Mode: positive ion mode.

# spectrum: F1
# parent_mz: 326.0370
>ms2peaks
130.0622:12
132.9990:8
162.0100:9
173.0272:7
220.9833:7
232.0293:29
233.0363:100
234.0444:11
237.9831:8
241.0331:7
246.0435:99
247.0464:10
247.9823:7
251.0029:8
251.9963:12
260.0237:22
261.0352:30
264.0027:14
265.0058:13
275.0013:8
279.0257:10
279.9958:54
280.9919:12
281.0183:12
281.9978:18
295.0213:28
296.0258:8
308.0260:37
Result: Likely Urothion, CSc1c(C(O)CO)sc2nc3nc(N)[nH]c(=O)c3nc12 (C11H11N5O3S2, [M+H]+). Estimated probability 0.74. It comes off at 1.5 min.
Chance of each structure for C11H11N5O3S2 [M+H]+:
- Urothion, CSc1c(C(O)CO)sc2nc3nc(N)[nH]c(=O)c3nc12 0.74
- none of these 0.26
Fragment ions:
- 308.0260 C11H10N5O2S2+
- 280.9919 C10H7N3O3S2+•
- 279.9958 C9H6N5O2S2+
- 260.0237 C10H6N5O2S+
- 246.0435 C10H8N5OS+
- 234.0444 C9H8N5OS+
- 233.0363 C9H7N5OS+•
- 232.0293 C9H6N5OS+
- 220.9833 C9H5N2OS2+
- 173.0272 C7H9O3S+

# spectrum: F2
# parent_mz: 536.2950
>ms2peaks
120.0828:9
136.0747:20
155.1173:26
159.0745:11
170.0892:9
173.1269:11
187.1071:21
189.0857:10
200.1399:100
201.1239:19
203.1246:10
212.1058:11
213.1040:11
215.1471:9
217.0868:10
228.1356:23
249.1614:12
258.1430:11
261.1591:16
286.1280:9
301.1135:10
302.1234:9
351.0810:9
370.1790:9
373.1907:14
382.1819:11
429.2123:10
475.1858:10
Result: By mass alone: 155.1173 C8H15N2O+. It comes off at 2.5 min.

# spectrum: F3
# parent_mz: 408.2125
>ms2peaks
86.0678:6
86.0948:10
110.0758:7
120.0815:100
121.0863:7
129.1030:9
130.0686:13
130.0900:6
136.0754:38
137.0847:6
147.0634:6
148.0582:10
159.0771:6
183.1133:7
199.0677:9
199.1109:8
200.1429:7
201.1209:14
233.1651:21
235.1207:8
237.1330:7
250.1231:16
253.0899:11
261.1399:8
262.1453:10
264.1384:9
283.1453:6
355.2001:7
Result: C20H30N3O6+; most likely C20H29N3O6 as [M+H]+. No structure assigned. Estimated probability 0.79. It comes off at 2.6 min.
Chance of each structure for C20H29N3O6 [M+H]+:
- Phe-Glu-Ile, CCC(C)C(NC(=O)C(CCC(=O)O)NC(=O)C(N)Cc1ccccc1)C(=O)O 0.08
- Phe-Leu-Glu, CC(C)CC(NC(=O)C(N)Cc1ccccc1)C(=O)NC(CCC(=O)O)C(=O)O 0.05
- Phe-Ile-Glu, CCC(C)C(NC(=O)C(N)Cc1ccccc1)C(=O)NC(CCC(=O)O)C(=O)O 0.05
- Phe-Glu-Leu, CC(C)CC(NC(=O)C(CCC(=O)O)NC(=O)C(N)Cc1ccccc1)C(=O)O 0.03
- none of these 0.79
Fragment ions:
- 264.1384 C18H18NO+
- 250.1231 C17H16NO+
- 237.1330 C10H21O6+
- 233.1651 C14H21N2O+
- 200.1429 C14H18N+
- 199.1109 C14H15O+
- 183.1133 C9H15N2O2+
- 159.0771 C6H11N2O3+
- 136.0754 C8H10NO+
- 129.1030 C6H13N2O+
- 120.0815 C8H10N+

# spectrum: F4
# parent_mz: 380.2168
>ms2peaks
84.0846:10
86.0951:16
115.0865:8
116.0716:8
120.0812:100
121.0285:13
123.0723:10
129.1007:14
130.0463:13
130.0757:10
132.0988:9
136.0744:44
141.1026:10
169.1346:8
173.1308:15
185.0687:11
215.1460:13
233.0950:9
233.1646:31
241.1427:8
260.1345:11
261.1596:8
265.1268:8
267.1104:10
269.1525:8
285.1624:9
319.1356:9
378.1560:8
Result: By mass alone: 115.0865 C5H11N2O+. It comes off at 2.6 min.

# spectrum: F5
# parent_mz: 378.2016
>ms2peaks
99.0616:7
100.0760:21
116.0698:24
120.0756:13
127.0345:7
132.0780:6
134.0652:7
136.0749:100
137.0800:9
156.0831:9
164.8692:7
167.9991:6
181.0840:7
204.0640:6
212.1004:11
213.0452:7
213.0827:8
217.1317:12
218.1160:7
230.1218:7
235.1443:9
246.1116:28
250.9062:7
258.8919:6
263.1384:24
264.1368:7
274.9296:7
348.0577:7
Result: Tentative composition C19H28N3O5+. Estimated probability 0.56. It comes off at 1.5 min.
Chance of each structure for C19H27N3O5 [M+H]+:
- Tyr-Val-Pro, CC(C)C(NC(=O)C(N)Cc1ccc(O)cc1)C(=O)N1CCCC1C(=O)O 0.34
- Val-Tyr-Pro, CC(C)C(N)C(=O)NC(Cc1ccc(O)cc1)C(=O)N1CCCC1C(=O)O 0.11
- none of these 0.55
Fragment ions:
- 263.1384 C14H19N2O3+
- 246.1116 C14H16NO3+
- 235.1443 C13H19N2O2+
- 136.0749 C8H10NO+
- 120.0756 C3H10N3O2+
- 116.0698 C5H10NO2+
- 100.0760 C5H10NO+

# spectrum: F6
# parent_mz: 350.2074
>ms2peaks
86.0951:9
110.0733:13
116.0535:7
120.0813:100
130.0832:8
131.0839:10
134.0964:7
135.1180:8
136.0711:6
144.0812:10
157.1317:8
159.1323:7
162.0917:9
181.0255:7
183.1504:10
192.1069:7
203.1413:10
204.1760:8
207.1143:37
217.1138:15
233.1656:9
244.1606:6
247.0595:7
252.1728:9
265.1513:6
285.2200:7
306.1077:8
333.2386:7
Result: Tentative composition C18H28N3O4+. Estimated probability 0.52. It comes off at 2.6 min.
Fragment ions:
- 203.1413 C12H17N3+•
- 162.0917 C10H12NO+
- 144.0812 C10H10N+
- 136.0711 C3H10N3O3+
- 134.0964 C9H12N+
- 120.0813 C8H10N+

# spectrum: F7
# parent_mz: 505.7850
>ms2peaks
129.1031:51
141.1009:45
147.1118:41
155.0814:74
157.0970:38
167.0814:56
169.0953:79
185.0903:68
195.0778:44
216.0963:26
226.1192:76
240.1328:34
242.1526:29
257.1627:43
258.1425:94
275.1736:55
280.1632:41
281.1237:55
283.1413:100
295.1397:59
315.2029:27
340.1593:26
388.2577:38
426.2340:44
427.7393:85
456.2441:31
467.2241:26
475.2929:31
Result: By mass alone: 167.0814 C8H11N2O2+, 157.0970 C7H13N2O2+, 155.0814 C7H11N2O2+. It comes off at 2.5 min.

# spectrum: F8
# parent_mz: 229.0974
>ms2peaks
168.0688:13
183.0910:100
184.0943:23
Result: Tentative composition C13H13N2O2+. Possibly formed in the source. Estimated probability 0.78. It comes off at 2.4 min.
Fragment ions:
- 183.0910 C12H11N2+
- 168.0688 C11H8N2+•

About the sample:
Species: Mus musculus
MS platform: impact
Run details: method: C18 RP-UHPLC, Bruker Maxis Impact, positive ESI; extract: methanol-water (1:1); material: caecum tissue; health: healthy
Data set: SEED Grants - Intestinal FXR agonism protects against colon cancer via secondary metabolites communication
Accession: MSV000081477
